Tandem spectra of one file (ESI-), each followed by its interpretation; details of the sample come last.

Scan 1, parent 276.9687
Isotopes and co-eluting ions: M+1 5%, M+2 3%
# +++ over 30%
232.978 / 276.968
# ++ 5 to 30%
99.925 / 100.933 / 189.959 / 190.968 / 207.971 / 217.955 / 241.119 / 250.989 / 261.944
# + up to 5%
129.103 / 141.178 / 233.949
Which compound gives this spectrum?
Likely inorganic or metal-containing ion. RT 7.3 min. Energy setting: 35.

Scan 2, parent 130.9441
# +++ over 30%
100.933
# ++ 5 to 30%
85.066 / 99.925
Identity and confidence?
Likely inorganic or metal-containing ion. The spectrum may be mixed. RT 7.3 min. Energy setting: 35.

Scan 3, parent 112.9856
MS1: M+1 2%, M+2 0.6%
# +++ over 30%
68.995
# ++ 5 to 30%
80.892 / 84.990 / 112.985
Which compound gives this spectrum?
[M-H]- of C2HF3O2; best candidate, uncertain: Trifluoroacetic acid, O=C(O)C(F)(F)F. Likely class: Carboxylic acids and derivatives. RT 7.4 min. Energy setting: 35.
Assigned peaks: 112.985: precursor | 84.990: CF3O- (CO lost) | 68.995: CF3- (CO2 lost)
Structure candidates for C2HF3O2 [M-H]-, most likely first: Trifluoroacetic acid, O=C(O)C(F)(F)F (51%) | 2,2-difluoro-2-hydroxyacetyl fluoride, O=C(F)C(O)(F)F (20%) | difluoromethyl carbonofluoridate, O=C(F)OC(F)F (3%) | not listed (26%)

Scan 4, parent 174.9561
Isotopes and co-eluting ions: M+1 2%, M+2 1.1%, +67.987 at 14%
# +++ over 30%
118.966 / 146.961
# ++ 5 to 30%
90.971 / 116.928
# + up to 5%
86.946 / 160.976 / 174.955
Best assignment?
Reads as calcium adduct ion (CaC3H3O6-). RT 7.3 min. Energy setting: 35.

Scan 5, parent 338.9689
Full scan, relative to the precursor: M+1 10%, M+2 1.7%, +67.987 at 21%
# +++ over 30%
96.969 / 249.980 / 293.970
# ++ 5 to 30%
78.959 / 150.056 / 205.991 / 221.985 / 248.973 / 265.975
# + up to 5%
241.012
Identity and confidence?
Likely inorganic or metal-containing ion. RT 7.3 min. Energy setting: 35.

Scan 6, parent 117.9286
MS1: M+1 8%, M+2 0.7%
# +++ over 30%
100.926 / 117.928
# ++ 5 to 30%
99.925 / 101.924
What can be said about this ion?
Likely inorganic or metal-containing ion. This scan alone may not settle the call. RT 7.4 min. Energy setting: 35.

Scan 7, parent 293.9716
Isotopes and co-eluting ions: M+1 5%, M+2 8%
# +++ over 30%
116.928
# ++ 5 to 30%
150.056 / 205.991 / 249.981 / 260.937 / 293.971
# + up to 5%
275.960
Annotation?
Likely inorganic or metal-containing ion. RT 7.4 min. Energy setting: 35.

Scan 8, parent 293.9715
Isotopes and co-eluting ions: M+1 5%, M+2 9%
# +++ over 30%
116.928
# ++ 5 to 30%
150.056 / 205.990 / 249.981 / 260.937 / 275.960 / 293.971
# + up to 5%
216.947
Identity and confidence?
Likely inorganic or metal-containing ion. RT 7.3 min. Energy setting: 35.

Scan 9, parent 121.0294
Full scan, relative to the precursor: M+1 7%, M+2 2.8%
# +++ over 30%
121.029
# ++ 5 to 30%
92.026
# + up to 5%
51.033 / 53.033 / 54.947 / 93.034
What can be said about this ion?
[M-H]- of C7H6O2; a weak lead is 4-hydroxybenzaldehyde, O=Cc1ccc(O)cc1 or something close to it. Likely class: Organooxygen compounds. RT 7.3 min. Energy setting: 35.
Assigned peaks: 121.029: precursor | 93.034: C6H5O- (CO lost) | 92.026: C6H4O-•
Structure candidates for C7H6O2 [M-H]-, most likely first: 4-hydroxybenzaldehyde, O=Cc1ccc(O)cc1 (48%) | 3-Hydroxybenzaldehyde, O=Cc1cccc(O)c1 (11%) | 2-Hydroxybenzaldehyde, O=Cc1ccccc1O (9%) | not listed (32%)

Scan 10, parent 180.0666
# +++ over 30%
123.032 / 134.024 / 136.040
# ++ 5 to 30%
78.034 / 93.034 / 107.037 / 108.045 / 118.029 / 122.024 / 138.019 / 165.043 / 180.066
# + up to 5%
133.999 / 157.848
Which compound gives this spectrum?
C9H10NO3-; most likely C9H11NO3 as [M-H]-. No structure assigned. The spectrum may be mixed. RT 7.3 min. Energy setting: 35.
Assigned peaks: 180.066: precursor | 165.043: C8H7NO3-• | 138.019: C6H4NO3- (C3H6 lost) | 136.040: C7H6NO2- (C2H4O lost) | 134.024: C7H4NO2- (C2H6O lost) | 123.032: C6H5NO2-• | 122.024: C6H4NO2- (C3H6O lost) | 118.029: C7H4NO- (C2H6O2 lost) | 108.045: C6H6NO- (C3H4O2 lost) | 107.037: C6H5NO-• | 93.034: C6H5O- (C3H5NO2 lost) | 78.034: C5H4N-

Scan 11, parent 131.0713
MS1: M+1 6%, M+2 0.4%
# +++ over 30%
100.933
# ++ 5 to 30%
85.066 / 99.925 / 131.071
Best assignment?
Likely inorganic or metal-containing ion. RT 7.4 min. Energy setting: 35.

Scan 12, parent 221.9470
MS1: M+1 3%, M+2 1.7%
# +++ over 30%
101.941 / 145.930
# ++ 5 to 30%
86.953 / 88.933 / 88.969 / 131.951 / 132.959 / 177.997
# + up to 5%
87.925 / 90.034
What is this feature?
Likely inorganic or metal-containing ion. RT 7.4 min. Energy setting: 35.

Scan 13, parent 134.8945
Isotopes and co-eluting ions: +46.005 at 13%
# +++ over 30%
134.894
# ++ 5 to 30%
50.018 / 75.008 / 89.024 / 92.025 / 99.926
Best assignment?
Likely inorganic or metal-containing ion. This scan alone may not settle the call. RT 7.3 min. Energy setting: 35.

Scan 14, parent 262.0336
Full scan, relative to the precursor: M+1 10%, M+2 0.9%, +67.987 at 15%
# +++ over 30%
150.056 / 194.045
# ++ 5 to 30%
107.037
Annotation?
[M-H+HCOONa]- of C9H9NO4, probably N-Acetyl Mesalazine, CC(=O)Nc1ccc(O)c(C(=O)O)c1. Another ion of the same compound would help confirm this. RT 7.3 min. Energy setting: 35.
Assigned peaks: 194.045: C9H8NO4- (CHNaO2 lost) | 150.056: C8H8NO2- (*c1cc(NC(C)=O)ccc1O) | 107.037: C6H5NO-•

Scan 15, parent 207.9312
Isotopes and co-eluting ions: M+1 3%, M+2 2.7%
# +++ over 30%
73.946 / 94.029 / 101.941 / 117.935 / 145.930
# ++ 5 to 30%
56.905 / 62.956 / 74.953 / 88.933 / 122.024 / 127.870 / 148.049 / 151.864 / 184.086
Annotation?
Likely inorganic or metal-containing ion. RT 7.3 min. Energy setting: 35.

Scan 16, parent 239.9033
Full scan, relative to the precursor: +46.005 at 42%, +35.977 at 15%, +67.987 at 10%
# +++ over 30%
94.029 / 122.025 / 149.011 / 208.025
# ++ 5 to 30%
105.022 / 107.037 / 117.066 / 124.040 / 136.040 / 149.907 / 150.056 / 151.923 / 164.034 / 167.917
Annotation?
Likely inorganic or metal-containing ion. This scan alone may not settle the call. RT 7.3 min. Energy setting: 35.

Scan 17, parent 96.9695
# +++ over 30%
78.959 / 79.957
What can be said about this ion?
Likely inorganic or metal-containing ion. The spectrum may be mixed. RT 7.3 min. Energy setting: 35.

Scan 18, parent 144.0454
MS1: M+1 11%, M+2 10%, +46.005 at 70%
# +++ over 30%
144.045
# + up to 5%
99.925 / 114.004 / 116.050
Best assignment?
C9H6NO-; most likely C9H7NO as [M-H]-. No structure assigned. RT 7.3 min. Energy setting: 35.

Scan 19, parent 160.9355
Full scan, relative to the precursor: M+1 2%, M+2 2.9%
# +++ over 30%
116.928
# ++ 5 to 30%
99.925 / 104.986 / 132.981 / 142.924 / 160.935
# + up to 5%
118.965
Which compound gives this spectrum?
Likely inorganic or metal-containing ion. RT 7.3 min. Energy setting: 35.

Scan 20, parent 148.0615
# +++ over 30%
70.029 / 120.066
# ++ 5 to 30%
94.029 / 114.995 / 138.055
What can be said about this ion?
Ion formula probably C5H10NO4-. The spectrum may be mixed. RT 7.3 min. Energy setting: 35.
Assigned peaks: 120.066: C4H10NO3- (CO lost) | 94.029: C5H4NO- (3 H2O lost) | 70.029: C3H4NO- (C2H6O3 lost)

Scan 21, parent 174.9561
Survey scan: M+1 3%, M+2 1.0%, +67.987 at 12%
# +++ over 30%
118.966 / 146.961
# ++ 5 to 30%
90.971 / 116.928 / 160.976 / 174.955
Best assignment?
Reads as calcium adduct ion (CaC3H3O6-). RT 7.4 min. Energy setting: 35.

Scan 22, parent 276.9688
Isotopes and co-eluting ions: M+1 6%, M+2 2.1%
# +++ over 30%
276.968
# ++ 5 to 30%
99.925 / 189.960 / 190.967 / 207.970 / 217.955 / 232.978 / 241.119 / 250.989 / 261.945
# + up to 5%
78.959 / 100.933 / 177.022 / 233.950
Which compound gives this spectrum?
Likely inorganic or metal-containing ion. RT 7.4 min. Energy setting: 35.

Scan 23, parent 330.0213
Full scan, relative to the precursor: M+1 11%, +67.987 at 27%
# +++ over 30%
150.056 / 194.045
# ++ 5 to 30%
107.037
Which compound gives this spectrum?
Ranked ion formulas (unconfirmed): C12H13NO6PS- 0.50; C10H8N3O10- 0.44. Top candidate: [M-H]- of C12H14NO6PS. RT 7.3 min. Energy setting: 35.

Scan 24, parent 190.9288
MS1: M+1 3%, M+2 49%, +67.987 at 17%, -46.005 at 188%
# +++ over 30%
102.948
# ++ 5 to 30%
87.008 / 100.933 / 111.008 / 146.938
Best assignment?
Likely inorganic or metal-containing ion. RT 7.4 min. Energy setting: 35.

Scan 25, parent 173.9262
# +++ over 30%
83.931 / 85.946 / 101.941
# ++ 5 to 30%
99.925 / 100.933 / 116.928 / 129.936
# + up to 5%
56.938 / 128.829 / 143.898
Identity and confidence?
Likely inorganic or metal-containing ion. RT 7.4 min. Energy setting: 35.

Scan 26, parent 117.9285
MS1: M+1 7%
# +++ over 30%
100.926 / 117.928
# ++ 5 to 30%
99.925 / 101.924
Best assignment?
Likely inorganic or metal-containing ion. This scan alone may not settle the call. RT 7.3 min. Energy setting: 35.

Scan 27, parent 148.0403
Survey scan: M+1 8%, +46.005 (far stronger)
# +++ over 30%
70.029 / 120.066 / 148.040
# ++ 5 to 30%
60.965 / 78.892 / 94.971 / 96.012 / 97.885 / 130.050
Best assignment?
Ion formula probably C8H6NO2-. Much of the strong signal is not assigned to this ion. RT 7.3 min. Energy setting: 35.

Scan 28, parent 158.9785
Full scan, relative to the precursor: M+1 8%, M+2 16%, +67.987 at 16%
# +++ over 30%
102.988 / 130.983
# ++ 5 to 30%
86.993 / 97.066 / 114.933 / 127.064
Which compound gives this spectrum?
Reads as magnesium adduct ion (MgC3H3O6-). RT 7.3 min. Energy setting: 35.

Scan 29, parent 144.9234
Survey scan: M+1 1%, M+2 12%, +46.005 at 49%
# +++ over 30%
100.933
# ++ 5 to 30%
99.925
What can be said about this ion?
Likely inorganic or metal-containing ion. RT 7.3 min. Energy setting: 35.

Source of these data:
Organism or sample type: Homo sapiens
Mass spectrometer: Thermo Fusion Tribrid Orbitrap
Preparation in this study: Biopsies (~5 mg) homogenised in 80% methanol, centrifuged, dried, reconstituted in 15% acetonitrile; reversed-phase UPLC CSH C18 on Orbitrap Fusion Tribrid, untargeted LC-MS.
Material: colon biopsy
Clinical group: ulcerative colitis
Treatment: after FMT-AID
Run details: factor: Post-FMT; sample source: Biopsy
Title: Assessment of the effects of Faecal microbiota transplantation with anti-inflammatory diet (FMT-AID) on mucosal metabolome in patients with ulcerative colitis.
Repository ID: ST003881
